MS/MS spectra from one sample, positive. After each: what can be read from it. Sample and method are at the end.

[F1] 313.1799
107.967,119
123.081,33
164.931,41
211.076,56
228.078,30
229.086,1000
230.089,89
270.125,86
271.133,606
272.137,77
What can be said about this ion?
Ion C20H25O3+, likely [M+H]+ of C20H24O3; structure open. Observed at 4.8 min.
Peak assignments: 211.076 C14H11O2+; 229.086 C14H13O3+; 271.133 C17H19O3+

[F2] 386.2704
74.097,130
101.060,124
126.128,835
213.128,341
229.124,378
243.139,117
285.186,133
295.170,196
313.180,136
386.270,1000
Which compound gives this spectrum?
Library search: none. No formula scored well. Fragments with one fitting formula: 126.128 C8H16N+, 101.060 C5H9O2+, 74.097 C4H12N+. Observed at 4.2 min.

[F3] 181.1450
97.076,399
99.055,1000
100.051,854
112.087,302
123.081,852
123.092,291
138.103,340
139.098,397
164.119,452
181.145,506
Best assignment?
Composition C9H17N4+; not identified further. Another ion of the same compound would help confirm this. Observed at 10.1 min.

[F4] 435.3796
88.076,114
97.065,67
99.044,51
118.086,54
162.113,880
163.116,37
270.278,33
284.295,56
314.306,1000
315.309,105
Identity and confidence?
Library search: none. Tentative formulas, best first: C23H51N2O5+ (80% of fragment height). Fragments with one fitting formula: 162.113 C7H16NO3+, 118.086 C5H12NO2+, 99.044 C5H7O2+, 97.065 C6H9O+, 88.076 C4H10NO+. Observed at 4.7 min.

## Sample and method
Sample origin: Homo sapiens
MS platform: Q Exactive
Preparation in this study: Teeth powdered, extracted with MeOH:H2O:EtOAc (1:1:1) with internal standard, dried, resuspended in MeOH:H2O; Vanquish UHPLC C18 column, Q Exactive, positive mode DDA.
Material: tooth crown (enamel and dentin)
Method: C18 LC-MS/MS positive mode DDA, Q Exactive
Treatment: hydrogen peroxide bleaching
Title: phase 3 300 human teeth samples
